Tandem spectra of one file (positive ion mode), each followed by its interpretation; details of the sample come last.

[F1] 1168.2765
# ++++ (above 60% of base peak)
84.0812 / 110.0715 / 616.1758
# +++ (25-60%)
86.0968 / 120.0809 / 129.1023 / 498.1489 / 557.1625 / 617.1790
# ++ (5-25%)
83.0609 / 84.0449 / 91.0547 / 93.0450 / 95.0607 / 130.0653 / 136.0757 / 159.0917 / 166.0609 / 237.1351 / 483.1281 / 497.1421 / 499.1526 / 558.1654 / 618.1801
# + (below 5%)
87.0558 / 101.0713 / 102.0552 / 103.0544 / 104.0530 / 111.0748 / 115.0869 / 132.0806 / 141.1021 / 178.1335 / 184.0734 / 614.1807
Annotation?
Low-mass fragments fit 110.0715 C5H8N3+, 86.0968 C5H12N+, 84.0812 C5H10N+. Retention 2.8 min.

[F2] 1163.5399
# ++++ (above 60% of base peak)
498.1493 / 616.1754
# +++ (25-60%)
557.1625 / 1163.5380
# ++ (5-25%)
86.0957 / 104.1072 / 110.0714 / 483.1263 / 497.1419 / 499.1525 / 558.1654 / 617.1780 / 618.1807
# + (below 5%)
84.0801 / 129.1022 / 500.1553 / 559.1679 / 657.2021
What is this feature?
Low-mass fragments fit 110.0714 C5H8N3+, 104.1072 C5H14NO+, 86.0957 C5H12N+. Retention 3.0 min.

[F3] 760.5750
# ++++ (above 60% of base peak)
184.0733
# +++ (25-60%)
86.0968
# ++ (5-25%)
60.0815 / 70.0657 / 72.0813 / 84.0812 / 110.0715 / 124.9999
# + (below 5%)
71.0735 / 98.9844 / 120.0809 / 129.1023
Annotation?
Tentatively the lipid PC 34:2 (C42H80NO8P, [M+H]+). The selected precursor is its M+2 isotope peak. Confidence 0.56. Retention 3.0 min.

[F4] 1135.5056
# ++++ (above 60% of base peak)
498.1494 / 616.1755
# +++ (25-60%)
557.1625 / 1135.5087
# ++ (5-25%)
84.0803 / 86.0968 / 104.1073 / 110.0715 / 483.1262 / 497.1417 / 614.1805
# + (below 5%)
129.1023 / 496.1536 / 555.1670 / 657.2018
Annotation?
Low-mass fragments fit 110.0715 C5H8N3+, 104.1073 C5H14NO+, 86.0968 C5H12N+. Retention 3.1 min.

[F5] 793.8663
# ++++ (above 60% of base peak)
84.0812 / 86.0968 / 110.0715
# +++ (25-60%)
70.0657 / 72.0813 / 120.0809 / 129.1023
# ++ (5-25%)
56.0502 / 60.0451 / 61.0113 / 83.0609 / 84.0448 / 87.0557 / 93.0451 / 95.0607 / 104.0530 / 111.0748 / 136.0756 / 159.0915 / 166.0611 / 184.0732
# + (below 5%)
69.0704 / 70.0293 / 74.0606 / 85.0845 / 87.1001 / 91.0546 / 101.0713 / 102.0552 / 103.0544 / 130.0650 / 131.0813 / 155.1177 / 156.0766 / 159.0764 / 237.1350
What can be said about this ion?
Low-mass fragments fit 110.0715 C5H8N3+, 86.0968 C5H12N+, 84.0812 C5H10N+. Retention 3.1 min.

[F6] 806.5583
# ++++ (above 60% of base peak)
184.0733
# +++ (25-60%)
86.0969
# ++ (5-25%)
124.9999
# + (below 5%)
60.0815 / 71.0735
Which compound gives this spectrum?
Probably PC 38:7, C46H78NO8P, as [M+H]+. The selected precursor is its M+2 isotope peak. Confidence 0.77. Retention 3.6 min.

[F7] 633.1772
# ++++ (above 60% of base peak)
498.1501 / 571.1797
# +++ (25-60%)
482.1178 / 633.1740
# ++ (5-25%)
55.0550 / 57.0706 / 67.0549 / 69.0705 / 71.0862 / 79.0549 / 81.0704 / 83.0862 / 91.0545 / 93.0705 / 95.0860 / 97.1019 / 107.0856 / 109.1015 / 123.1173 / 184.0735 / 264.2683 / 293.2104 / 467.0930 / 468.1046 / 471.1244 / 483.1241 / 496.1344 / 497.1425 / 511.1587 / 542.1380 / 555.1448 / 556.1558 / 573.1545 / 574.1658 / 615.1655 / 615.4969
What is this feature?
Low-mass fragments fit 81.0704 C6H9+, 71.0862 C5H11+, 67.0549 C5H7+. Ranked ion formulas (unconfirmed): C37H29O10+ 0.25; C25H33N2O17+ 0.15. Retention 3.8 min.

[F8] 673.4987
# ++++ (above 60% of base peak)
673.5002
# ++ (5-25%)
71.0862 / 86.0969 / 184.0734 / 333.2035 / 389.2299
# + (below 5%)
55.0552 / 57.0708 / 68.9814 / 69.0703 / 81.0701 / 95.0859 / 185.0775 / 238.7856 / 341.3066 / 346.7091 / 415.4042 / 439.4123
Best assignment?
Low-mass fragments fit 86.0969 C5H12N+, 81.0701 C6H9+, 71.0862 C5H11+. Retention 3.9 min.

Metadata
Species: Golden Syrian hamster
Mass spectrometer: Q Exactive Plus
Preparation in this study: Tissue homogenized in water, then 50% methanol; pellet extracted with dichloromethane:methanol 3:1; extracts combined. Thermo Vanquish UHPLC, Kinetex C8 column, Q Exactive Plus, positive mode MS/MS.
Run details: health: infected with Leishmania donovani; material: spleen; method: C8 column, positive mode, Q Exactive Plus; treatment: antibiotics
Title: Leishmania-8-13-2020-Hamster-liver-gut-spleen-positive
